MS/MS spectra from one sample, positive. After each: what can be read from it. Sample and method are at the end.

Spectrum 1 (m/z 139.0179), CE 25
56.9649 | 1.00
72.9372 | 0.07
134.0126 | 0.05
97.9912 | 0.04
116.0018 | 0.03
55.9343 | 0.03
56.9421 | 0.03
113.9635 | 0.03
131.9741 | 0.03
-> Reads as inorganic or metal-containing ion. Estimated probability 0.80.

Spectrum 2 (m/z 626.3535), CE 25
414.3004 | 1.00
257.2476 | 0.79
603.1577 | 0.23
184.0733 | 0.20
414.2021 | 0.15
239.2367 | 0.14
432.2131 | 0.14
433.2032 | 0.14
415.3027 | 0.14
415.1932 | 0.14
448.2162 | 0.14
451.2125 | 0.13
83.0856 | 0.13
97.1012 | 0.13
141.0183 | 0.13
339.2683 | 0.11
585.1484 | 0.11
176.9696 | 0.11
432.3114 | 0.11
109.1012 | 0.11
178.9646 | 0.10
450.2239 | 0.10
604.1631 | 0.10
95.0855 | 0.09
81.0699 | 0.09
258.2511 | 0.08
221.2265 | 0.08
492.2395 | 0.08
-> Ion formula probably C32H52NO11+. Estimated probability 0.57.
Ranked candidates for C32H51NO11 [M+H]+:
  Glycochenodeoxycholic acid 3-glucuronide, CC(CCC(=O)NCC(=O)O)C1CCC2C3C(O)CC4CC(OC5OC(C(=O)O)C(O)C(O)C5O)CCC4(C)C3CCC12C: 0.30
  CC(CCC(=O)NCC(=O)O)C1CCC2C3CCC4CC(OC5OC(C(=O)O)C(O)C(O)C5O)CCC4(C)C3CC(O)C12C (in silico): 0.03
  none of these: 0.67

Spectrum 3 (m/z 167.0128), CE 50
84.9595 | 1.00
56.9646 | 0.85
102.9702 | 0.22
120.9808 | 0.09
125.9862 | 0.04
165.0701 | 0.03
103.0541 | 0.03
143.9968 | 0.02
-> Reads as calcium adduct ion (CaC5H7N2O2+). Estimated probability 0.75.

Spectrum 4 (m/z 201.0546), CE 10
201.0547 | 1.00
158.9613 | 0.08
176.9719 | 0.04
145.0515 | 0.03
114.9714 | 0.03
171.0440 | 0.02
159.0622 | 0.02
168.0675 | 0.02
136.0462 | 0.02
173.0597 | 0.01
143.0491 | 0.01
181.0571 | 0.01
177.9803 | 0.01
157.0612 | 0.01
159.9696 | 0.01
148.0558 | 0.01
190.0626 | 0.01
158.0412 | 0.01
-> Mass differences fit CO to 173.0597, CH2O to 171.0440. Ion formula probably C12H9O3+. This scan alone may not settle the call.

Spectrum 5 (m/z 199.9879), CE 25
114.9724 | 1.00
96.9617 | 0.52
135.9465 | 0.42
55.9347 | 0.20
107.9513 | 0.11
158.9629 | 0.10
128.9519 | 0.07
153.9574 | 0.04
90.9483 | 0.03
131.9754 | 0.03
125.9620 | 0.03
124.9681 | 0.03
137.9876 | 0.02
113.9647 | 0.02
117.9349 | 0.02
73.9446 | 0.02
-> Reads as inorganic or metal-containing ion. Estimated probability 0.80.

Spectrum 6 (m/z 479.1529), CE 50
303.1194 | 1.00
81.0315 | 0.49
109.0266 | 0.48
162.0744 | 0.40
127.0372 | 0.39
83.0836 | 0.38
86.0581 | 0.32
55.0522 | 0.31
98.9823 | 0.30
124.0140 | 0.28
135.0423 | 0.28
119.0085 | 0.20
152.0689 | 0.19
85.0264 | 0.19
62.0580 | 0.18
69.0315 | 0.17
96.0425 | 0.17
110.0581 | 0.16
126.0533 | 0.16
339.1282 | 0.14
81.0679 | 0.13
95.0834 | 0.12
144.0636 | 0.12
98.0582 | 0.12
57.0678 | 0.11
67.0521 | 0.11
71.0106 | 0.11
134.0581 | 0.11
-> Ion C21H28NaO11+, likely [M+Na]+ of C21H28O11; structure open. This scan alone may not settle the call. Estimated probability 0.73.

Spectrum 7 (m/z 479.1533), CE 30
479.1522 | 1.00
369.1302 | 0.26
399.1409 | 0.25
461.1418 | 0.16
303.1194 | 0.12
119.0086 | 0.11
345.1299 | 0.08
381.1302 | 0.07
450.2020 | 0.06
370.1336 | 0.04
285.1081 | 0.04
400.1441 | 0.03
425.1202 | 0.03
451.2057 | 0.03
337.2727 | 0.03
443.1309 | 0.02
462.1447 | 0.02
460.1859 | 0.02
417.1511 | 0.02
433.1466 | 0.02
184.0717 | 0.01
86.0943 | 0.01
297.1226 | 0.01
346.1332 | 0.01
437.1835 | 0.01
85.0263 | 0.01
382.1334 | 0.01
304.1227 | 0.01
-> Mass differences fit H2O to 461.1418. Ion C21H28NaO11+, likely [M+Na]+ of C21H28O11; structure open. Estimated probability 0.75.

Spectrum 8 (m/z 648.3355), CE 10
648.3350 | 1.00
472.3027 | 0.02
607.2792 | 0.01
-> Mass differences fit C6H8O6 to 472.3027. Ion C32H51NNaO11+, likely [M+Na]+ of C32H51NO11; structure open. Class: Steroids and steroid derivatives. This scan alone may not settle the call. Estimated probability 0.90.
Ranked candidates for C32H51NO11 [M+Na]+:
  Glycochenodeoxycholic acid 3-glucuronide, CC(CCC(=O)NCC(=O)O)C1CCC2C3C(O)CC4CC(OC5OC(C(=O)O)C(O)C(O)C5O)CCC4(C)C3CCC12C: 0.23
  CC(CCC(=O)NCC(=O)O)C1CCC2C3CCC4CC(OC5OC(C(=O)O)C(O)C(O)C5O)CCC4(C)C3CC(O)C12C (in silico): 0.06
  none of these: 0.71

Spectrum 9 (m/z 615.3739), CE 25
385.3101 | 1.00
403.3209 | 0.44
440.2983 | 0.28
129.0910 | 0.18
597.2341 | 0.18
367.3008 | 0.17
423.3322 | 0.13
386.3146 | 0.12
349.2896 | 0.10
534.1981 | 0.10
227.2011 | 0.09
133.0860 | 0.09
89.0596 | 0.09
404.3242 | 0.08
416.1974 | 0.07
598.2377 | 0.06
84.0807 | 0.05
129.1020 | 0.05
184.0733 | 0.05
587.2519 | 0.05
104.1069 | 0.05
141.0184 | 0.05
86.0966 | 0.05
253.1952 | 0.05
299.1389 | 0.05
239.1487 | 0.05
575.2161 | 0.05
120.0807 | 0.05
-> Ion C32H55O11+, likely [M+H]+ of C32H54O11; structure open. Class: Steroids and steroid derivatives. Estimated probability 0.79.

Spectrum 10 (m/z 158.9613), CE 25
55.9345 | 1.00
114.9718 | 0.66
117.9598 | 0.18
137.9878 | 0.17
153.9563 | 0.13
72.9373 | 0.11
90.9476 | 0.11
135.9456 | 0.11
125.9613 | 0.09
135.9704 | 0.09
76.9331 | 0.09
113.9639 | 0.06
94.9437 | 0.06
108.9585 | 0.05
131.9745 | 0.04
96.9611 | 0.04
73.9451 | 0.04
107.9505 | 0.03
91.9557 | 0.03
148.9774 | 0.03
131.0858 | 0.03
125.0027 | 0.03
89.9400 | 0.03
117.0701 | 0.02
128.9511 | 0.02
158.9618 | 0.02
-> Reads as inorganic or metal-containing ion. Estimated probability 0.80.

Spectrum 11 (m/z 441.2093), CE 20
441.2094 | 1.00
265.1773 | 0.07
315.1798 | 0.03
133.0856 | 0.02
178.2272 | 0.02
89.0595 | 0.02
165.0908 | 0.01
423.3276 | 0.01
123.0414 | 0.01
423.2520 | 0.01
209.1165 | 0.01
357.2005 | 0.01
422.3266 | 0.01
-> Mass differences fit C6H8O6 to 265.1773. Tentatively (AA-BD)2 linear, O=C(O)CCCCC(=O)OCCCCOC(=O)CCCCC(=O)OCCCCO or a related isomer (C20H34O9, [M+Na]+). This scan alone may not settle the call. Estimated probability 0.60.
Ranked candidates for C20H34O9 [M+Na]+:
  (AA-BD)2 linear, O=C(O)CCCCC(=O)OCCCCOC(=O)CCCCC(=O)OCCCCO: 0.37
  none of these: 0.63

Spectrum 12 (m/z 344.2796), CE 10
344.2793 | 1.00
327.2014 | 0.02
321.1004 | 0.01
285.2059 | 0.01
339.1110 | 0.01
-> Mass differences fit C3H9N to 285.2059. Composition C19H38NO4+; not identified further. This scan alone may not settle the call.

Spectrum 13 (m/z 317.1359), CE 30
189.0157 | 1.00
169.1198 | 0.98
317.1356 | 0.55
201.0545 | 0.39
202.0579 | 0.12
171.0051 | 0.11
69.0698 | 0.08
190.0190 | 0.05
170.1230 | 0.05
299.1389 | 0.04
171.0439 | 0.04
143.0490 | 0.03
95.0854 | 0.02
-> Main product ions: 189.0157 C8H6NaO4+, 169.1198 C8H18NaO2+, 69.0698 C5H9+. Tentatively Mono(2-ethyl-5-hydroxyhexyl)phthalate, CCC(CCC(C)O)COC(=O)c1ccccc1C(=O)O or a related isomer (C16H22O5, [M+Na]+). Class: Benzene and substituted derivatives. Estimated probability 0.66.
Ranked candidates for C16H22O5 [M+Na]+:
  Mono(2-ethyl-5-hydroxyhexyl)phthalate, CCC(CCC(C)O)COC(=O)c1ccccc1C(=O)O: 0.39
  2-[2-(2-hydroxyethyl)hexoxycarbonyl]benzoic acid, CCCCC(CCO)COC(=O)c1ccccc1C(=O)O: 0.04
  none of these: 0.57

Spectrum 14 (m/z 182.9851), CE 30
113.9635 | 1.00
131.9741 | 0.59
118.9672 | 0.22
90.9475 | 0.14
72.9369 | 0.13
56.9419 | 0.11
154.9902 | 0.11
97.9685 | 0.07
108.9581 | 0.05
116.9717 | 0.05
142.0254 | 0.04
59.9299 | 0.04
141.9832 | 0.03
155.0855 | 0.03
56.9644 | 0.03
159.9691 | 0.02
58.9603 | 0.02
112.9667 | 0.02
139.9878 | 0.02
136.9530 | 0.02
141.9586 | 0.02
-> Reads as inorganic or metal-containing ion. Estimated probability 0.80.

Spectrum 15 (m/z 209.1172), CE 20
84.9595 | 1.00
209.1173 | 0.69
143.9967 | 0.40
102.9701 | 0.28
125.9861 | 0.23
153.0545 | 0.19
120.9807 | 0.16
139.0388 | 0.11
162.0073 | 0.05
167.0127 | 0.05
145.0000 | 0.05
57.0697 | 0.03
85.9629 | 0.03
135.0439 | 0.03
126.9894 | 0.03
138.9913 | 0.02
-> Mass differences fit C4H8 to 153.0545. Ion formula probably C12H17O3+. This spectrum alone may not be enough to confirm it. Some main peaks are unassigned, so the spectrum may be mixed.

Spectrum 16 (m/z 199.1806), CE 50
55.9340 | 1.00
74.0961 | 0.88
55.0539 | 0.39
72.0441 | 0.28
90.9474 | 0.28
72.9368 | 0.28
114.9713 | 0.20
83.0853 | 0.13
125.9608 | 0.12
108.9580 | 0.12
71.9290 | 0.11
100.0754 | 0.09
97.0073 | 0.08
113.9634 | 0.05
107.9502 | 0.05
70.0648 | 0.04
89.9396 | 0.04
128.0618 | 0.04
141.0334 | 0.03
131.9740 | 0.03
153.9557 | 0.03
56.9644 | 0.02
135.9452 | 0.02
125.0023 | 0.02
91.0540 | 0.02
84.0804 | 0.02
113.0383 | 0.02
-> Ion formula probably C11H23N2O+. Some main peaks are unassigned, so the spectrum may be mixed.

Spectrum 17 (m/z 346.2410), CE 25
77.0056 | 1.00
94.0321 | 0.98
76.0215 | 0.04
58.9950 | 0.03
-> Ion C18H36NO3S+, likely [M+H]+ of C18H35NO3S; structure open. Estimated probability 0.71.

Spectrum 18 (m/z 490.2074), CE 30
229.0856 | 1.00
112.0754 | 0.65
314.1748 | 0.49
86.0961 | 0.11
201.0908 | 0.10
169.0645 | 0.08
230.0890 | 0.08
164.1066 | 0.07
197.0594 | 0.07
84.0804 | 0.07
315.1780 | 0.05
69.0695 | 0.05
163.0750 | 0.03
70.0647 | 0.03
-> Mass differences fit C6H8O6 to 314.1748. Ion C25H32NO9+, likely [M+H]+ of C25H31NO9; structure open. Class: Organooxygen compounds. Estimated probability 0.89.
Ranked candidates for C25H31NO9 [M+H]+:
  COc1cc(C=CC=CC=CC(=O)N2CCCCC2)ccc1OC1OC(C(=O)O)C(O)C(O)C1O (in silico): 0.15
  none of these: 0.85

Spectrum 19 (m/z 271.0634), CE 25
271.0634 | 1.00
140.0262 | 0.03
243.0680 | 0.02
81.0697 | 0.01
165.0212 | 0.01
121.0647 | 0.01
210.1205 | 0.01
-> Mass differences fit CO to 243.0680. Tentatively Nordiazepam, OC1=Nc2ccc(Cl)cc2C(c2ccccc2)=NC1 (C15H11ClN2O, [M+H]+). Class: Benzodiazepines. Estimated probability 0.54.
Ranked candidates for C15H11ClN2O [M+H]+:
  Nordiazepam, OC1=Nc2ccc(Cl)cc2C(c2ccccc2)=NC1: 0.54
  7-chloro-5-phenyl-1H-1,4-benzodiazepin-3-ol, OC1=CNc2ccc(Cl)cc2C(c2ccccc2)=N1: 0.20
  6-chloro-3-phenyl-2H-quinoxaline-1-carbaldehyde, O=CN1CC(c2ccccc2)=Nc2cc(Cl)ccc21: 0.08
  6-chloro-4-phenyl-1,2-dihydroquinazoline-2-carbaldehyde, O=CC1N=C(c2ccccc2)c2cc(Cl)ccc2N1: 0.07
  none of these: 0.11

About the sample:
Species named by the depositors: Homo sapiens
Data set: Recurrent unidentified spectra of human plasma (consensus spectra)
